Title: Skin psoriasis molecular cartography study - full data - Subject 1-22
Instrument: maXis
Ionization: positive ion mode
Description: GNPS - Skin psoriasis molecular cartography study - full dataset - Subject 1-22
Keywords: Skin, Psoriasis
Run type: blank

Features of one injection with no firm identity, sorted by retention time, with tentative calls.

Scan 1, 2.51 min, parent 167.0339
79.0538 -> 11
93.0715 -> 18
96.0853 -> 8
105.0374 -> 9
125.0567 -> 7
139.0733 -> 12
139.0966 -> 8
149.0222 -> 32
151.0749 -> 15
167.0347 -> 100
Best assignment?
Ion C8H7O4+, likely [M+H]+ of C8H6O4; structure open.

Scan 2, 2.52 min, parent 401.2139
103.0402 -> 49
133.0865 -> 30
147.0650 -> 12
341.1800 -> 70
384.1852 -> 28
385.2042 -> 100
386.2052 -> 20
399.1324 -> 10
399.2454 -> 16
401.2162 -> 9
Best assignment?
Neutral losses: NH3 to 384.1852. Fragments with one fitting formula: 133.0865 C6H13O3+. Often a marker: 133.0865 (polyethylene glycol unit); isomers are possible.

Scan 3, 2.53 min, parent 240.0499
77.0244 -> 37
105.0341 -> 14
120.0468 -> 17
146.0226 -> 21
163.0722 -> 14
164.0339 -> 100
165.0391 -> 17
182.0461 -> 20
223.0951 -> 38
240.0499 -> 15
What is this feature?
Ion C10H10NO6+, likely [M+H]+ of C10H9NO6; structure open.

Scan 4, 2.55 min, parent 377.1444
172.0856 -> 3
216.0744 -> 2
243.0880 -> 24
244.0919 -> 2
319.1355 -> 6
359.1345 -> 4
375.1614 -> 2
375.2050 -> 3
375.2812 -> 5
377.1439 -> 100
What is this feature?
Tentatively Riboflavin, Cc1cc2nc3c(=O)[nH]c(=O)nc-3n(CC(O)C(O)C(O)CO)c2cc1C (C17H20N4O6, [M+H]+). Class: Pteridines and derivatives.
Structure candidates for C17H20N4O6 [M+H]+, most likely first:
- 62% Riboflavin, Cc1cc2nc3c(=O)[nH]c(=O)nc-3n(CC(O)C(O)C(O)CO)c2cc1C
- 9% Cc1ccc2c(nc3c(=O)[nH]c(=O)nc-3n2CC(O)C(O)C(O)CO)c1C
- 3% C=c1nc2c(c(=O)[nH]1)=Nc1cc(C)c(O)cc1N2CC(O)C(O)C(O)CO
- 26% something else
Peaks:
- 377.1439 precursor
- 359.1345 C17H19N4O5+ loss of H2O
- 243.0880 C12H11N4O2+
- 172.0856 C10H10N3+

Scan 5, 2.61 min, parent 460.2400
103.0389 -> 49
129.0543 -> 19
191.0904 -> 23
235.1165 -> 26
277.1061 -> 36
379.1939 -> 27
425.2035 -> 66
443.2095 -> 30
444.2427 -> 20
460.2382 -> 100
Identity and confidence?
Neutral losses: H2O + NH3 to 425.2035. Fragments with one fitting formula: 103.0389 C4H7O3+.

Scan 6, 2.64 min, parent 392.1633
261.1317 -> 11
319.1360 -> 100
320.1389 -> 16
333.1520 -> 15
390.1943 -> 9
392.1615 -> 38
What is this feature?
Candidate ion formulas, none certain: C19H26N3O4S+ 0.25.

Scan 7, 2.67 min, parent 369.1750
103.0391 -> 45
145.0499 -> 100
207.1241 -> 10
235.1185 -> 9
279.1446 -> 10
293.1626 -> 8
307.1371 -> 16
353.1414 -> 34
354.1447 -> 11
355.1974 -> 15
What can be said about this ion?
Best ion formula, uncertain: C15H29O10+.
Peaks:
- 353.1414 C14H25O10+ loss of CH4
- 307.1371 C13H23O8+ loss of C2H6O2
- 279.1446 C12H23O7+ loss of C3H6O3
- 235.1185 C10H19O6+
- 207.1241 C9H19O5+
- 145.0499 C6H9O4+
- 103.0391 C4H7O3+

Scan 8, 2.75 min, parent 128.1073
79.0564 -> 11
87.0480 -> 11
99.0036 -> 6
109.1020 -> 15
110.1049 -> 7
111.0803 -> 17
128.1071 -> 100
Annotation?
Ion formula C7H14NO+; adduct and structure open.

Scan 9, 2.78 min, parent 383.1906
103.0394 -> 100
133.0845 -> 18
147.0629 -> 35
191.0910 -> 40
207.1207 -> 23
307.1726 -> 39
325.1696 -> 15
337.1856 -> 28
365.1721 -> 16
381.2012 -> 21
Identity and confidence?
Best ion formula, uncertain: C16H31O10+. Another ion of the same compound would help confirm this.

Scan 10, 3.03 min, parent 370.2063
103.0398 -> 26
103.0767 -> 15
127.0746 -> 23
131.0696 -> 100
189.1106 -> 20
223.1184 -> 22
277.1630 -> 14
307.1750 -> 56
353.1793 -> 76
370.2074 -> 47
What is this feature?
Best ion formula, uncertain: C15H32NO9+. The call may need more than this one scan.
Structure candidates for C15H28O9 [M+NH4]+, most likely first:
- 12% COC(=O)CCOCCOCCOCCOCCOCC(=O)OC
- 8% COC(=O)CCOCCOCCOCCOCCOCCC(=O)O
- 6% CCOC(=O)COCCOCCOCCOCCOCC(=O)OC (in silico)
- 74% something else
Peaks:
- 370.2074 precursor
- 353.1793 C15H29O9+ loss of NH3
- 307.1750 C14H27O7+ loss of CH5NO2
- 277.1630 C13H25O6+ loss of C2H7NO3
- 223.1184 C9H19O6+
- 189.1106 C9H17O4+
- 131.0696 C6H11O3+
- 127.0746 C7H11O2+
- 103.0398 C4H7O3+

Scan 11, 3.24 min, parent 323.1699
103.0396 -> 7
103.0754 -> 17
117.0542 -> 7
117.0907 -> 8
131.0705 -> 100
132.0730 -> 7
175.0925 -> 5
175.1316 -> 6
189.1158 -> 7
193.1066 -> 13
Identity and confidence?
Ion C14H27O8+, likely [M+H]+ of C14H26O8; structure open. Another ion of the same compound would help confirm this.
Peaks:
- 193.1066 C8H17O5+
- 175.1316 C9H19O3+
- 131.0705 C6H11O3+
- 117.0907 C6H13O2+
- 117.0542 C5H9O3+
- 103.0754 C5H11O2+
- 103.0396 C4H7O3+

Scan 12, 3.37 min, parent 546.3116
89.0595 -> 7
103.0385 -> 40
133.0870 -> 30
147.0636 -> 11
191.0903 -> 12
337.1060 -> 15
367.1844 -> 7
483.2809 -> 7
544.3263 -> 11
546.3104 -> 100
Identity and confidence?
Fragments with one fitting formula: 103.0385 C4H7O3+, 89.0595 C4H9O2+. Often a marker: 89.0595 (polyethylene glycol unit); isomers are possible.

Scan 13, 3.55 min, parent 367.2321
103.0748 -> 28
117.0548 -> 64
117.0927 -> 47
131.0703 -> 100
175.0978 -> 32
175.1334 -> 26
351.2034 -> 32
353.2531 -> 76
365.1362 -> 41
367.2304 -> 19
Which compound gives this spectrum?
Ion C17H35O8+, likely [M+H]+ of C17H34O8; structure open. A better scan would help confirm this.
Structure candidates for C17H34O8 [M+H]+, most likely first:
- 8% CC(CO)OCC(C)OCC(C)OCC(C)OCC(C)OCC(=O)O (in silico)
- 7% CC(O)COC(C)COC(C)COC(C)COC(C)COCC(=O)O (in silico)
- 85% something else
Peaks:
- 367.2304 precursor
- 351.2034 C16H31O8+ loss of CH4
- 175.1334 C9H19O3+
- 131.0703 C6H11O3+
- 117.0548 C5H9O3+
- 103.0748 C5H11O2+

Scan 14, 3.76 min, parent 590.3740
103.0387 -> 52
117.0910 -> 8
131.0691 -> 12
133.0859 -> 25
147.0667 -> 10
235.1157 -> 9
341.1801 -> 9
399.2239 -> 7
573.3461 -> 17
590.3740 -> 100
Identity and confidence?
Best ion formula, uncertain: C26H56NO13+.
Structure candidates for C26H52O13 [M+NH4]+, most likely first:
- 30% CC(C)(C)OC(=O)COCCOCCOCCOCCOCCOCCOCCOCCOCCOCCO
- 9% CCCCOCCOCCOCCOCCOCCOCCOCCOCCOCCOCCOCC(=O)O
- 61% something else
Peaks:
- 590.3740 precursor
- 573.3461 C26H53O13+ loss of NH3
- 399.2239 C17H35O10+
- 341.1801 C14H29O9+
- 235.1157 C10H19O6+
- 147.0667 C9H9NO+•
- 133.0859 C6H13O3+
- 131.0691 C6H11O3+
- 117.0910 C6H13O2+
- 103.0387 C4H7O3+

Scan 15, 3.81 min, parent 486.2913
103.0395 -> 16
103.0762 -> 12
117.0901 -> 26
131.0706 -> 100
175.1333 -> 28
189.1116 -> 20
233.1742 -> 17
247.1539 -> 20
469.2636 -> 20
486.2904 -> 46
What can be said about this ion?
Neutral losses: NH3 to 469.2636. Fragments with one fitting formula: 103.0762 C5H11O2+, 103.0395 C4H7O3+.

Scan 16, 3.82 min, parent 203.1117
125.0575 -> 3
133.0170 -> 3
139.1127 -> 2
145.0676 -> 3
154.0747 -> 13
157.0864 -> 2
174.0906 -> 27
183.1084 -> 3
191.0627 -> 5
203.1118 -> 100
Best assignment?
Fragments with one fitting formula: 139.1127 C9H15O+.

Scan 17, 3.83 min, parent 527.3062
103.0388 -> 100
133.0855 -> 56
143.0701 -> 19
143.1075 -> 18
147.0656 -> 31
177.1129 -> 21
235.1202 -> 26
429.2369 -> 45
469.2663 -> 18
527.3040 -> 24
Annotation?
Ion C24H47O12+, likely [M+H]+ of C24H46O12; structure open.
Peaks:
- 469.2663 C21H41O11+ loss of C3H6O
- 177.1129 C8H17O4+
- 147.0656 C6H11O4+
- 143.1075 C8H15O2+
- 143.0701 C7H11O3+
- 133.0855 C6H13O3+
- 103.0388 C4H7O3+

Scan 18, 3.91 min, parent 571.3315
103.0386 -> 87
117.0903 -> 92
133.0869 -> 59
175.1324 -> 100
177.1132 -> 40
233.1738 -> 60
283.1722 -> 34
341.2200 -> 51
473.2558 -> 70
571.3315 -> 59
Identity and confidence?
Ion C26H51O13+, likely [M+H]+ of C26H50O13; structure open. Class: Carboxylic acids and derivatives.
Structure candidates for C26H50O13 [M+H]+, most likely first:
- 28% CCCCCC(=O)OCCOCCOCCOCCOCCOCCOCCOCCOCCOCC(=O)O
- 72% something else
Peaks:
- 571.3315 precursor
- 473.2558 C20H41O12+ loss of C6H10O
- 233.1738 C12H25O4+
- 177.1132 C8H17O4+
- 175.1324 C9H19O3+
- 133.0869 C6H13O3+
- 117.0903 C6H13O2+
- 103.0386 C4H7O3+

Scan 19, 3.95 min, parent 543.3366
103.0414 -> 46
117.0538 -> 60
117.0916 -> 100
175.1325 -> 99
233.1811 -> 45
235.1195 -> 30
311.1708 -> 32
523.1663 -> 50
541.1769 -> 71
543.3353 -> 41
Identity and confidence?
Best ion formula, uncertain: C25H51O12+. Another ion of the same compound would help confirm this.

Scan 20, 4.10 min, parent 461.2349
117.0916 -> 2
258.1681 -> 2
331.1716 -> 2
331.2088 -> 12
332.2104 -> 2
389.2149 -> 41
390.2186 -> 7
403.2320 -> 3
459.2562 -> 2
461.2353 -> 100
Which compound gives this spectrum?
Best ion formula, uncertain: C20H38NaO10+.
Structure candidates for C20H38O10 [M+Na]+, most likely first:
- 47% C=CCOCCOCCOCCOCCOCCOCCOCCOCCC(=O)O
- 53% something else
Peaks:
- 461.2353 precursor
- 331.1716 C14H28NaO7+
- 117.0916 C6H13O2+

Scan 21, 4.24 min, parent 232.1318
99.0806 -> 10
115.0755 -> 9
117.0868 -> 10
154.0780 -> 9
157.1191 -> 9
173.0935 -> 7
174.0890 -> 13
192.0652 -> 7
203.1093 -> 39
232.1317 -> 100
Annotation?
Best ion formula, uncertain: C14H18NO2+. A better scan would help confirm this.

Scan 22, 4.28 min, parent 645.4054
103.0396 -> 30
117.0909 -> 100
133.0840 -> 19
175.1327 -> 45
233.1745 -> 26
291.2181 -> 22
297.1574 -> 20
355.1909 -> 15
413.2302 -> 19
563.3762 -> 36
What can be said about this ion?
Best ion formula, uncertain: C30H61O14+.
Structure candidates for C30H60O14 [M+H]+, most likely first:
- 13% CCOCCOCCOCCOCCOCCOCCOCCOCCOCCOCCOCCOCC(=O)OC(C)(C)C
- 3% CCCCCCOCCOCCOCCOCCOCCOCCOCCOCCOCCOCCOCCOCC(=O)O
- 3% CCCOCCOCCOCCOCCOCCOCCOCCOCCOCCOCCOCCOCCOC(=O)CC
- 81% something else
Peaks:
- 563.3762 C29H55O10+ loss of CH6O4
- 291.2181 C15H31O5+
- 233.1745 C12H25O4+
- 175.1327 C9H19O3+
- 117.0909 C6H13O2+
- 103.0396 C4H7O3+
